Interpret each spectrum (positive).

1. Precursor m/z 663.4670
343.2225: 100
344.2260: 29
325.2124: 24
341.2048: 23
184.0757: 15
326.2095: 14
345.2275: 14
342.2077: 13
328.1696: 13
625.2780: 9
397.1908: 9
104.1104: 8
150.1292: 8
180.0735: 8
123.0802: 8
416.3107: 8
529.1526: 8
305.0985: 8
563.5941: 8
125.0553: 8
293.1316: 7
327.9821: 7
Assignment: Ion formula probably C40H64NaO6+. A better scan would help confirm this. Confidence 0.77. RT 6.7 min.
Annotated peaks: m/z 123.0802 C8H11O+; m/z 341.2048 C20H30NaO3+; m/z 343.2225 C20H32NaO3+

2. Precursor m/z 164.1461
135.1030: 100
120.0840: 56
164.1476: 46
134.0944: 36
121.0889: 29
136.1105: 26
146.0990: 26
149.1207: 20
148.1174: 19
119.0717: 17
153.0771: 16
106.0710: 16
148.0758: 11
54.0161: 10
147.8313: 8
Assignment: Ion C11H18N+, likely [M+H]+ of C11H17N; structure open. RT 8.3 min.

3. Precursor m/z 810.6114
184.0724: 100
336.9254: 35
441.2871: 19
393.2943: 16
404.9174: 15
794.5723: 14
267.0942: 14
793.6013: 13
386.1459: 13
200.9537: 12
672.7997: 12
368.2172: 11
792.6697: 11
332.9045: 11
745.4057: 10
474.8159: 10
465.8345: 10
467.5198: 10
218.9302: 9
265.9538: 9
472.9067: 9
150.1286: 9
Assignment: Tentatively the lipid PC 38:4 (C46H84NO8P, [M+H]+). A better scan would help confirm this. Confidence 0.66. RT 9.6 min.
Annotated peaks: m/z 150.1286 C10H16N+; m/z 184.0724 C5H15NO4P+; m/z 467.5198 C32H67O+; m/z 794.5723 C45H81NO8P+ (loss of CH4)

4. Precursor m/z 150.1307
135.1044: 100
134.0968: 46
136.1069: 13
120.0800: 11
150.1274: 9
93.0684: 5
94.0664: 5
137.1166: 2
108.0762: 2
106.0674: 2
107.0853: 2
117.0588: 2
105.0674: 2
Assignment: Ion formula probably C10H16N+. Confidence 0.90. RT 4.9 min.
Annotated peaks: m/z 93.0684 C7H9+ (loss of C3H7N); m/z 94.0664 C6H8N+ (loss of C4H8); m/z 120.0800 C8H10N+ (loss of C2H6); m/z 134.0968 C9H12N+ (loss of CH4); m/z 150.1274 C10H16N+ (precursor)

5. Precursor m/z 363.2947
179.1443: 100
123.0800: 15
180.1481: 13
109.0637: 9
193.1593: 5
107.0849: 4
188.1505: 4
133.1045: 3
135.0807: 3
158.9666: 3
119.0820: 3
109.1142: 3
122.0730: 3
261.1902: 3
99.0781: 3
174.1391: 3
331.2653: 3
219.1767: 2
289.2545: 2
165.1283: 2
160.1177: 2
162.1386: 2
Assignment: Ion formula probably C23H39O3+. Confidence 0.66. RT 9.0 min.
Annotated peaks: m/z 107.0849 C8H11+; m/z 109.0637 C7H9O+; m/z 123.0800 C8H11O+; m/z 179.1443 C12H19O+ (loss of C11H20O2); m/z 193.1593 C13H21O+ (loss of C10H18O2)

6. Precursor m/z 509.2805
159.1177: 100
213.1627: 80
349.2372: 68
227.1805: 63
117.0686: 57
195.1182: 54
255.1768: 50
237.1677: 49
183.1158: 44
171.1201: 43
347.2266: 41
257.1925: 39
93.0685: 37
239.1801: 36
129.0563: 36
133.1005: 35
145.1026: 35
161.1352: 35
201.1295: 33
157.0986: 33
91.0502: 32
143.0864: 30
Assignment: Ion formula probably C27H41O9+. A better scan would help confirm this. Confidence 0.60. RT 5.0 min.
Annotated peaks: m/z 93.0685 C7H9+; m/z 117.0686 C9H9+; m/z 129.0563 C6H9O3+; m/z 133.1005 C10H13+; m/z 143.0864 C11H11+; m/z 145.1026 C11H13+; m/z 159.1177 C12H15+; m/z 183.1158 C14H15+; m/z 195.1182 C15H15+; m/z 201.1295 C14H17O+; m/z 213.1627 C16H21+; m/z 227.1805 C17H23+; m/z 237.1677 C11H25O5+; m/z 239.1801 C18H23+; m/z 255.1768 C18H23O+; m/z 257.1925 C18H25O+; m/z 349.2372 C21H33O4+ (loss of C6H8O5)

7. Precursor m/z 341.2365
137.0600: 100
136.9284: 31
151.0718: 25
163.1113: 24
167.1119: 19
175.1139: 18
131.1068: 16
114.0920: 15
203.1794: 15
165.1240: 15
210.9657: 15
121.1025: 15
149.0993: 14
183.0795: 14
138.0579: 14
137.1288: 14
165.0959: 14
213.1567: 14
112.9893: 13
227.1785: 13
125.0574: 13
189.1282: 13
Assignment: Ion formula probably C19H33O5+. A better scan would help confirm this. Some main peaks are unassigned, so the spectrum may be mixed. RT 6.9 min.

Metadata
Species: Acropora yongei
Mass spectrometer: maXis
Material: coral tissue extract
Method: C18 UPLC, positive ESI, maXis Q-TOF
Extract: 70% methanol
Project: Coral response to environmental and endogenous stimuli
Keywords: coral, bleaching, growth, ontogeny
